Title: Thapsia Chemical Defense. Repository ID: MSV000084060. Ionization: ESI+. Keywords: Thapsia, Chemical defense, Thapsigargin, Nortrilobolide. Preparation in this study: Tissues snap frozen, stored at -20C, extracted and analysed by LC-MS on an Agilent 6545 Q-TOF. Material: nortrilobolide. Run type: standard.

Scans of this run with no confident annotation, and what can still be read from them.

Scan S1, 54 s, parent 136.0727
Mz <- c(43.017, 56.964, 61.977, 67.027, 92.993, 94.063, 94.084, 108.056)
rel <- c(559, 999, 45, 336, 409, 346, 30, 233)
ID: Composition C6H11NNaO+; not identified further. This ion alone may not settle the call. Much of the strong signal is not assigned to this ion.

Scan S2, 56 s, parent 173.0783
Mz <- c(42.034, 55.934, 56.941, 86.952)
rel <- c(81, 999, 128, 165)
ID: Likely inorganic or metal-containing ion. Estimated probability 0.80.

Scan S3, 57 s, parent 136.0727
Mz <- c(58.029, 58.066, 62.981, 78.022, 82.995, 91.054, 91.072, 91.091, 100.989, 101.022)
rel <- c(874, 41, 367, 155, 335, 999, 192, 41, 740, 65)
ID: Composition C6H11NNaO+; not identified further. This ion alone may not settle the call. Much of the strong signal is not assigned to this ion.

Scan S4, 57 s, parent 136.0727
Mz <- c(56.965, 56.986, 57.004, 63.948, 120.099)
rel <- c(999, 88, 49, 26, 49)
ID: Composition C6H11NNaO+; not identified further. This ion alone may not settle the call. Much of the strong signal is not assigned to this ion.

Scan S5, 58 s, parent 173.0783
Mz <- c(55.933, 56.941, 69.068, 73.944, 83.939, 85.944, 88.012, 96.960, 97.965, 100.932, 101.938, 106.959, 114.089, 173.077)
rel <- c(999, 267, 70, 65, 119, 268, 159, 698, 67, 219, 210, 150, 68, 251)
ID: Likely inorganic or metal-containing ion. Estimated probability 0.80.

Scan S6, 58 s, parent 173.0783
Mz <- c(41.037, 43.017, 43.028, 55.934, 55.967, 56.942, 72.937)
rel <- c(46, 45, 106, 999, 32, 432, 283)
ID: Likely inorganic or metal-containing ion. Estimated probability 0.80.

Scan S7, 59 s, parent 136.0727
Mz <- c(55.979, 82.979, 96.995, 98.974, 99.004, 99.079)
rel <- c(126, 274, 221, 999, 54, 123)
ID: Composition C6H11NNaO+; not identified further. This ion alone may not settle the call. Much of the strong signal is not assigned to this ion.

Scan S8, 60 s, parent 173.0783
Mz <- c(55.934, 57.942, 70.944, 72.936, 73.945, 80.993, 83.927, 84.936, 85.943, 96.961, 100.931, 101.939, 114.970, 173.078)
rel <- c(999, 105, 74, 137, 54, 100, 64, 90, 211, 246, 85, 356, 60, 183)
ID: Likely inorganic or metal-containing ion. Estimated probability 0.80.

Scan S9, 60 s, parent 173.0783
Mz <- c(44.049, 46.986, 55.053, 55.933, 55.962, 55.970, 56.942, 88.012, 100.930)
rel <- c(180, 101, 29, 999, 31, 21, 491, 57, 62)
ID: Likely inorganic or metal-containing ion. Estimated probability 0.80.

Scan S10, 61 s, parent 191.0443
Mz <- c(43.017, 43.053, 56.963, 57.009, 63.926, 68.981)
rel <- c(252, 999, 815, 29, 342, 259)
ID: Tentative composition C9H7N2O3+. Much of the strong signal is not assigned to this ion.

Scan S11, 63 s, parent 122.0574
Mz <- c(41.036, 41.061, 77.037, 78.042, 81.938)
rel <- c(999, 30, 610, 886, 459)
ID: Tentative composition C5H9NNaO+. Much of the strong signal is not assigned to this ion.

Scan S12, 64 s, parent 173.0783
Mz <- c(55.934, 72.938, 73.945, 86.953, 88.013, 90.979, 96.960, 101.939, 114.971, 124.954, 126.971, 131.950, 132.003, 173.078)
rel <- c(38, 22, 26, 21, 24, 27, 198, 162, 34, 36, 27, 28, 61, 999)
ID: Likely inorganic or metal-containing ion. Estimated probability 0.80.

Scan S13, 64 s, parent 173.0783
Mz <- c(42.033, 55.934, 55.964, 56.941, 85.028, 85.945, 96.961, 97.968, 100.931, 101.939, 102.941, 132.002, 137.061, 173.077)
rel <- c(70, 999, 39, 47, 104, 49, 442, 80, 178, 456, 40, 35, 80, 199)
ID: Likely inorganic or metal-containing ion. Estimated probability 0.80.

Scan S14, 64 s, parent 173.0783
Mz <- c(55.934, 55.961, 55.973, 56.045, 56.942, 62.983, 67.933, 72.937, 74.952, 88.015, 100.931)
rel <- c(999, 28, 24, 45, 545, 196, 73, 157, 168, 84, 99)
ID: Likely inorganic or metal-containing ion. Estimated probability 0.80.

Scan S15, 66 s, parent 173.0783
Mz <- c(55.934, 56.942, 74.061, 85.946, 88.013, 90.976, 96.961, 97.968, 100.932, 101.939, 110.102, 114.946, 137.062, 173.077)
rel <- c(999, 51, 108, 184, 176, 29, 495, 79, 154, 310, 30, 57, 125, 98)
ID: Likely inorganic or metal-containing ion. Estimated probability 0.80.

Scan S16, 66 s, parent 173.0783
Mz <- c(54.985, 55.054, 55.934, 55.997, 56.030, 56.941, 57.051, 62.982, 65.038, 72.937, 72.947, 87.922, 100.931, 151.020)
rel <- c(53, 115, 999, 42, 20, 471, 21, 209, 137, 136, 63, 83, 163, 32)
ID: Likely inorganic or metal-containing ion. Estimated probability 0.80.

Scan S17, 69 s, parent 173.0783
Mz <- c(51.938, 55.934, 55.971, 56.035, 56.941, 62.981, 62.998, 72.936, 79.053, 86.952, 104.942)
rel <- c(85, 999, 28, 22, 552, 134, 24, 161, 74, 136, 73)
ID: Likely inorganic or metal-containing ion. Estimated probability 0.80.

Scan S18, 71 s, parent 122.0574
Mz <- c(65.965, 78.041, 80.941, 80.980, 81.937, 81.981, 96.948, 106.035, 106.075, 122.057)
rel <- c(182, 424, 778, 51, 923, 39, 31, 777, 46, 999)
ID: Tentative composition C5H9NNaO+. A better scan would help confirm this. Much of the strong signal is not assigned to this ion.

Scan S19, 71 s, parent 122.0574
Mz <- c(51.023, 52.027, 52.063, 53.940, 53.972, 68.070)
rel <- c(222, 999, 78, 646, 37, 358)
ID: Tentative composition C5H9NNaO+. A better scan would help confirm this. Much of the strong signal is not assigned to this ion.

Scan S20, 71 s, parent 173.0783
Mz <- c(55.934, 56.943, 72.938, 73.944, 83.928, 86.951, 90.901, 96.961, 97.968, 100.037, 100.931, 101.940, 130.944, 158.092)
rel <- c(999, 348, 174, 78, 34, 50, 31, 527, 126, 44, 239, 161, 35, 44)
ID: Likely inorganic or metal-containing ion. Estimated probability 0.80.

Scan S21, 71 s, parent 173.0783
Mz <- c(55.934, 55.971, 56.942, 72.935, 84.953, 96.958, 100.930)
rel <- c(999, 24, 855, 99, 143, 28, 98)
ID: Likely inorganic or metal-containing ion. Estimated probability 0.80.

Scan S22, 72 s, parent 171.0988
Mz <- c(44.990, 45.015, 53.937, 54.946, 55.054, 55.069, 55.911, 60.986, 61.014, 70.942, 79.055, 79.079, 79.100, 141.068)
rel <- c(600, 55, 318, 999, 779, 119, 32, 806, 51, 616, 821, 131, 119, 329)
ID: No annotation.

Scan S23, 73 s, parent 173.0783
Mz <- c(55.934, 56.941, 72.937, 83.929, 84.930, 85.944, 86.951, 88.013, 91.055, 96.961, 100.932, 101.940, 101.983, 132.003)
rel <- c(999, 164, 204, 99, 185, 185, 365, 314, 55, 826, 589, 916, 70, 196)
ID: Likely inorganic or metal-containing ion. Estimated probability 0.80.

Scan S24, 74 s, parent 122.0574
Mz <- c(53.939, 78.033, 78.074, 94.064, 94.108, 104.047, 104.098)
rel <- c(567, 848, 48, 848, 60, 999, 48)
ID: Tentative composition C5H9NNaO+.

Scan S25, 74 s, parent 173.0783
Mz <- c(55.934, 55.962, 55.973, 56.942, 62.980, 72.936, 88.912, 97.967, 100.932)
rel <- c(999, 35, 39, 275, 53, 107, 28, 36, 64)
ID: Likely inorganic or metal-containing ion. Estimated probability 0.80.

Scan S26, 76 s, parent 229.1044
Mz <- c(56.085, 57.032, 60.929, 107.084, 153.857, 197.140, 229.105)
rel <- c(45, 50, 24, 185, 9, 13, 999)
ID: Tentative formulas, best first: C15H17S+, score 0.18. By mass alone: 57.032 C3H5O+.

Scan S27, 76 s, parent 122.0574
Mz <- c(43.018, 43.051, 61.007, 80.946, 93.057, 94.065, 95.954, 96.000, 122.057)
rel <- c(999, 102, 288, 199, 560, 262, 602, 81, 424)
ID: Tentative composition C5H9NNaO+. A better scan would help confirm this.

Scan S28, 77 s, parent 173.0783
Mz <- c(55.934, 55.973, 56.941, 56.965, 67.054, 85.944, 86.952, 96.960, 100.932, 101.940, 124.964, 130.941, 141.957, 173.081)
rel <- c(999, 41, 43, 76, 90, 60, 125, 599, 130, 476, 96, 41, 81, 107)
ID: Likely inorganic or metal-containing ion. Estimated probability 0.80.

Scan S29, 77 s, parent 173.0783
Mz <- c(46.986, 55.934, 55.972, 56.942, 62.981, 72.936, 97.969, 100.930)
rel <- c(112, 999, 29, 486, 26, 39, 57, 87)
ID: Likely inorganic or metal-containing ion. Estimated probability 0.80.
